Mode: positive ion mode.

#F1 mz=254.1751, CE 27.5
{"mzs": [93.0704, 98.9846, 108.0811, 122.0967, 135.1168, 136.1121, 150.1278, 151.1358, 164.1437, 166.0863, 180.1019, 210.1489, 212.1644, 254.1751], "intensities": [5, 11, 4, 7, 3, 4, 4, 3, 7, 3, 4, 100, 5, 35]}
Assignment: Main product ions: 210.1489 C12H20NO2+, 122.0967 C8H12N+. Ion formula probably C14H24NO3+.

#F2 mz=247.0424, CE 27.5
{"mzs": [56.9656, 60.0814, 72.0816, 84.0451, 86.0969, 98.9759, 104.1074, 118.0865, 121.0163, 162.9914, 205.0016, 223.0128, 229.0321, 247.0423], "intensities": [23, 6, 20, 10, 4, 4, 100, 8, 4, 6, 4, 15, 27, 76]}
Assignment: Ion formula probably C7H12NaO8+. The call may need more than this one scan. Some main peaks are unassigned, so the spectrum may be mixed.

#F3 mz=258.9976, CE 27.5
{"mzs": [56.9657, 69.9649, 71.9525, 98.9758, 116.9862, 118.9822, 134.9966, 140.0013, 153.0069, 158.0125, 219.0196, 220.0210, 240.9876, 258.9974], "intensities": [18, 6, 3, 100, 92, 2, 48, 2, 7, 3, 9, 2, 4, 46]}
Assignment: Likely inorganic or metal-containing ion.

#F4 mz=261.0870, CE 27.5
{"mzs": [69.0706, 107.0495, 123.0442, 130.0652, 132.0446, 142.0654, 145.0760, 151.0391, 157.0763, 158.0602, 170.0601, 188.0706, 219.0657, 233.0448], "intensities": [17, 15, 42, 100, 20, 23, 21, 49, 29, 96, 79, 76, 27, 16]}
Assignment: Fragments: 158.0602 C10H8NO+, 130.0652 C9H8N+. Ion formula probably C13H13N2O4+.
Chance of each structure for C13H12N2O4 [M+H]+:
- O=C(O)C1Cc2c([nH]c3ccccc23)C(C(=O)O)N1 (12%)
- not listed (88%)

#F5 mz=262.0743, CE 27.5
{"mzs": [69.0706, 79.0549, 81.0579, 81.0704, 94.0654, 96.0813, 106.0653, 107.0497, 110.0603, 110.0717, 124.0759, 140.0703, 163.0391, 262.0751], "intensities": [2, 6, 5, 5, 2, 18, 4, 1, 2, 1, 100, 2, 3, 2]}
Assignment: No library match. Tentative formulas, best first: C10H16NO5S+ (76% of fragment height); C13H13ClN3O+ (69% of fragment height). If right, neutral C10H15NO5S, [M+H]+. Assuming C10H16NO5S+: assigned ions: 124.0759 C7H10NO+, 96.0813 C6H10N+.

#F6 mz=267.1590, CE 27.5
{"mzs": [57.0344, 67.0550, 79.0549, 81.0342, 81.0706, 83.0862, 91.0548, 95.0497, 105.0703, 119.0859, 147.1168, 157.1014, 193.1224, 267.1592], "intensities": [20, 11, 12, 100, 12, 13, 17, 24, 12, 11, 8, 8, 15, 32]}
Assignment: Fragments: 95.0497 C6H7O+, 91.0548 C7H7+, 81.0342 C5H5O+, 57.0344 C3H5O+. Ion C15H23O4+, likely [M+H]+ of C15H22O4; structure open.
Chance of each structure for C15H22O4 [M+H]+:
- O=C(CCCCCCCc1ccco1)OCC1CO1 (in silico) (14%)
- not listed (86%)

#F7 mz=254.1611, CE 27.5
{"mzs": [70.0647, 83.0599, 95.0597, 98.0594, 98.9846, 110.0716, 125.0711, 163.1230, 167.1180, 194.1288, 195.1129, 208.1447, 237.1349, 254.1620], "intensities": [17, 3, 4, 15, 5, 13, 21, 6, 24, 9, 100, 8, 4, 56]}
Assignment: Fragments: 195.1129 C10H15N2O2+, 167.1180 C9H15N2O+, 125.0711 C6H9N2O+, 70.0647 C4H8N+. [M+H]+ of C11H19N5O2; a weak lead is Verpacamide A, NC(N)=NCCCC1NC(=O)C2CCCN2C1=O or something close to it. Class: Carboxylic acids and derivatives.
Chance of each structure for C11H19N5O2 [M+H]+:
- Verpacamide A, NC(N)=NCCCC1NC(=O)C2CCCN2C1=O (57%)
- not listed (43%)

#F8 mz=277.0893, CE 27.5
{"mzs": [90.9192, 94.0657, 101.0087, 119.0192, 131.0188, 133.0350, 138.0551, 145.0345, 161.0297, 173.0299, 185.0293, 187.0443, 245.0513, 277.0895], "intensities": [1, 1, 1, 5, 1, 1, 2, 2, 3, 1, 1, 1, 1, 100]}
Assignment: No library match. No formula scored well. Low-mass fragments fit 138.0551 C7H8NO2+.

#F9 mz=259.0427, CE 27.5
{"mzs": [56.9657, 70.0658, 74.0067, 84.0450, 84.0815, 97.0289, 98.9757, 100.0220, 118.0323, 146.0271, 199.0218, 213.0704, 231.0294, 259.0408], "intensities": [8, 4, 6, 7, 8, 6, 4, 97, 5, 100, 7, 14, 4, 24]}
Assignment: Main product ions: 199.0218 C6H8NaO6+, 97.0289 C5H5O2+. Ion C8H12NaO8+, likely [M+Na]+ of C8H12O8; structure open. Some main peaks are unassigned, so the spectrum may be mixed.

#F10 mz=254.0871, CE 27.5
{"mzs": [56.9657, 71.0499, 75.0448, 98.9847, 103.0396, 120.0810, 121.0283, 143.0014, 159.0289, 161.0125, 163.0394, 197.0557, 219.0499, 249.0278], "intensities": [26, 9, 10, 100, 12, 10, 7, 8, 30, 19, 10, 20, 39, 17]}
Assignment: Ion formula probably C8H16NO8+. The call may need more than this one scan. Some main peaks are unassigned, so the spectrum may be mixed.

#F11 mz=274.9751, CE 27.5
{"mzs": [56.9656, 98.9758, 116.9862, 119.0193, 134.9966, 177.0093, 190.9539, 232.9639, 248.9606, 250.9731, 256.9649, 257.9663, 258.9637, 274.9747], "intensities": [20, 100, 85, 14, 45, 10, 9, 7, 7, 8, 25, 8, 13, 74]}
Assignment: Likely inorganic or metal-containing ion.

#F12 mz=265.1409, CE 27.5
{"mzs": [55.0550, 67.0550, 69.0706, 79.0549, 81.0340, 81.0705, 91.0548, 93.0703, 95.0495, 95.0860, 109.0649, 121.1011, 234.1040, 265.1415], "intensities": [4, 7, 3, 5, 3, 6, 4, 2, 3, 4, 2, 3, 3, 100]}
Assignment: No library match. No formula scored well. Low-mass fragments fit 95.0860 C7H11+, 95.0495 C6H7O+, 81.0340 C5H5O+.

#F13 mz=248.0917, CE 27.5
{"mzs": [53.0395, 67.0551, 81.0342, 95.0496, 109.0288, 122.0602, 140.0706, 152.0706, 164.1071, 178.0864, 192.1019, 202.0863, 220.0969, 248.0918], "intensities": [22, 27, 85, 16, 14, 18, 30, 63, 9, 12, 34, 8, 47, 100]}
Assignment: Fragments: 220.0969 C12H14NO3+, 152.0706 C8H10NO2+, 81.0342 C5H5O+. Ion C13H14NO4+, likely [M+H]+ of C13H13NO4; structure open.

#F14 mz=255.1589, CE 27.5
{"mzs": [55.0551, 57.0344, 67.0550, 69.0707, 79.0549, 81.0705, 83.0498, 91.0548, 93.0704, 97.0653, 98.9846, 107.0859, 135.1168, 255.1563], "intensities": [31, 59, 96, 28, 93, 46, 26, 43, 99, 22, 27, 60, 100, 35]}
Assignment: Main product ions: 135.1168 C10H15+, 93.0704 C7H9+, 79.0549 C6H7+, 67.0550 C5H7+. Ion C14H23O4+, likely [M+H]+ of C14H22O4; structure open.

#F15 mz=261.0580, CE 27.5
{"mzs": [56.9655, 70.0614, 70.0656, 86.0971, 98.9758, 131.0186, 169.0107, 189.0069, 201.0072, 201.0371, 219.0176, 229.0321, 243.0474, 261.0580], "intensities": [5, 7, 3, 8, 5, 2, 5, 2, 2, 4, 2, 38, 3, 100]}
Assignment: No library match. No formula scored well. Precursor loses CH4O to 229.0321, C2H4O2 to 201.0371. Low-mass fragments fit 70.0656 C4H8N+.

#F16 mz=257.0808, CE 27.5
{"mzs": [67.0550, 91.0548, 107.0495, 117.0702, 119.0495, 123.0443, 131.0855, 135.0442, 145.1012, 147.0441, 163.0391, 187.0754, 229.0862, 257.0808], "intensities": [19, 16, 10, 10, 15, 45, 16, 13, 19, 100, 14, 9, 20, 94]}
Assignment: Fragments: 147.0441 C9H7O2+, 123.0443 C7H7O2+. Tentatively Demethyl medicarpin, Oc1ccc2c(c1)OC1c3ccc(O)cc3OCC21 (C15H12O4, [M+H]+).
Chance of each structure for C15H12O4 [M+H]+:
- Demethyl medicarpin, Oc1ccc2c(c1)OC1c3ccc(O)cc3OCC21 (52%)
- Haginin D, Oc1ccc(C2=Cc3ccc(O)cc3OC2)c(O)c1 (12%)
- Oc1ccc2c(c1)C1CC(O2)Oc2ccc(O)cc21 (5%)
- not listed (31%)

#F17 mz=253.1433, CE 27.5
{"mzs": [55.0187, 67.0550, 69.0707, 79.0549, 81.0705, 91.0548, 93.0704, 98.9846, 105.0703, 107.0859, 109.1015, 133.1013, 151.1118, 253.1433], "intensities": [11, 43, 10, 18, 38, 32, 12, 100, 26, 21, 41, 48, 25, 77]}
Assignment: Assigned ions: 133.1013 C10H13+, 109.1015 C8H13+, 67.0550 C5H7+. The ion is C14H21O4+.

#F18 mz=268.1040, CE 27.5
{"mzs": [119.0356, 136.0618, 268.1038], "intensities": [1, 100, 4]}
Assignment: [M+H]+ of C10H13N5O4, probably Adenosine, Nc1ncnc2c1ncn2C1OC(CO)C(O)C1O.
Chance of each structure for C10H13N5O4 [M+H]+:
- Adenosine, Nc1ncnc2c1ncn2C1OC(CO)C(O)C1O (84%)
- not listed (16%)

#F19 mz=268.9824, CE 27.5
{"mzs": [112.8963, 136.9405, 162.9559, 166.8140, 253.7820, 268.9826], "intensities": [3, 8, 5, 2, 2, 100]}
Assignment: Likely inorganic or metal-containing ion.

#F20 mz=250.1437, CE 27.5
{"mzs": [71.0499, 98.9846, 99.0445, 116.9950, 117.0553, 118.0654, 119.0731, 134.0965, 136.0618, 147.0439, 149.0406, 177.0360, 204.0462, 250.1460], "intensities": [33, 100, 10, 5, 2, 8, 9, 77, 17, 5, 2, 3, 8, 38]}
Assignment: Fragment formulas: 134.0965 C9H12N+, 118.0654 C8H8N+, 99.0445 C5H7O2+, 71.0499 C4H7O+. The ion is C14H20NO3+.

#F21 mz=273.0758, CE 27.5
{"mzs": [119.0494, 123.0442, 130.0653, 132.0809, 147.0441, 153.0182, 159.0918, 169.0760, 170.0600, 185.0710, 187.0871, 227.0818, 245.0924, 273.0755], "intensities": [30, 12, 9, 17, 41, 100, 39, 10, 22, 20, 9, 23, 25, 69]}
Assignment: Fragment formulas: 153.0182 C7H5O4+, 147.0441 C9H7O2+, 123.0442 C7H7O2+, 119.0494 C8H7O+. [M+H]+ of C15H12O5; probably naringenin, O=C1CC(c2ccc(O)cc2)Oc2cc(O)cc(O)c21 or a near isomer.
Chance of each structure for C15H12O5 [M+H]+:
- naringenin, O=C1CC(c2ccc(O)cc2)Oc2cc(O)cc(O)c21 (35%)
- Naringenin chalcone, O=C(C=Cc1ccc(O)cc1)c1c(O)cc(O)cc1O (16%)
- not listed (49%)

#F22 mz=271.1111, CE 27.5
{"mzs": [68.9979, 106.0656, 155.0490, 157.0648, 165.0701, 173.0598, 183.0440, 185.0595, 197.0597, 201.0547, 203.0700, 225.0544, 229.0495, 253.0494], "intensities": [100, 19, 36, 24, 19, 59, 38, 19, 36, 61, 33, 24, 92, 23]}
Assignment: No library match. No formula scored well. Low-mass fragments fit 157.0648 C11H9O+, 106.0656 C7H8N+.

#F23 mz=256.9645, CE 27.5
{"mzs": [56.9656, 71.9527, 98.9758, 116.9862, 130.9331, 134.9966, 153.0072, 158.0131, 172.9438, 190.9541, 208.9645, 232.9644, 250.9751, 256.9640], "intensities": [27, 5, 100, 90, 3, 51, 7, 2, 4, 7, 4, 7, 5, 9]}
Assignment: Likely inorganic or metal-containing ion.

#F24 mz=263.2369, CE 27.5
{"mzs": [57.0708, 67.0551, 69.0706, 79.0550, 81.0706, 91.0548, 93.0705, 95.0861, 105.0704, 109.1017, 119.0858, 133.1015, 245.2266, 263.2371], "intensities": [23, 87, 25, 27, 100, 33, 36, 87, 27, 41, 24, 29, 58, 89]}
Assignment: Fragment formulas: 245.2266 C18H29+, 95.0861 C7H11+, 81.0706 C6H9+, 67.0551 C5H7+. The ion is C18H31O+. Class: Fatty Acyls.

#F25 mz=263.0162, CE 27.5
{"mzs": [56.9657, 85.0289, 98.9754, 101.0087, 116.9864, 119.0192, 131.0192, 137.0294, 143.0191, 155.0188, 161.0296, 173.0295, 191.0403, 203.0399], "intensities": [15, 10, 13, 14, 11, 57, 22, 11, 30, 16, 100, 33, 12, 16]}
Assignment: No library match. No formula scored well. Low-mass fragments fit 85.0289 C4H5O2+.

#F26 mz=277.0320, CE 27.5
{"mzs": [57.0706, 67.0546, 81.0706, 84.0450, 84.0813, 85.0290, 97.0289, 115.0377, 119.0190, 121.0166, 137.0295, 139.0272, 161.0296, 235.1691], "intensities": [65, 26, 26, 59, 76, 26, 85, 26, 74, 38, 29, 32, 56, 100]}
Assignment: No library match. No formula scored well. Low-mass fragments fit 97.0289 C5H5O2+, 84.0450 C4H6NO+, 67.0546 C5H7+.

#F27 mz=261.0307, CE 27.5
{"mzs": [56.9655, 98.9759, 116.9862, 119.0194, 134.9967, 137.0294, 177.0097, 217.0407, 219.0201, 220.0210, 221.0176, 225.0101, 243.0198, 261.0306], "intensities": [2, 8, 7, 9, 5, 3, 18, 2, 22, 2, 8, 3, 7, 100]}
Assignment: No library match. No formula scored well. Precursor loses H2O to 243.0198, 2 H2O to 225.0101, C2H2O to 219.0201.

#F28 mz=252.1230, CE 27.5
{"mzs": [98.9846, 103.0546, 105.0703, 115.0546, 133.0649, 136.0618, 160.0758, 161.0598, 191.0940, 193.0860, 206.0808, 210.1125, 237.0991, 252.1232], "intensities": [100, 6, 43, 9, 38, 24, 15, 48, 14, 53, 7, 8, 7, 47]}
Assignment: Main product ions: 193.0860 C11H13O3+, 161.0598 C10H9O2+, 105.0703 C8H9+. The ion is C13H18NO4+.

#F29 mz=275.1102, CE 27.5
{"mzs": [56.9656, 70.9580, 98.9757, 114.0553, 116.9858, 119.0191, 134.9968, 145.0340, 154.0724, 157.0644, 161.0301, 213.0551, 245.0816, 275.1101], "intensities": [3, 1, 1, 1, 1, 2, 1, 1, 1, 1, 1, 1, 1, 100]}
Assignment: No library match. No formula scored well. Low-mass fragments fit 114.0553 C5H8NO2+.

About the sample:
Organism listed for the study: Artocarpus heterophyllus
MS platform: Q Exactive
Title: Reference metabolome of Artocarpus heterophyllus, several tissues, redundant spectra removed
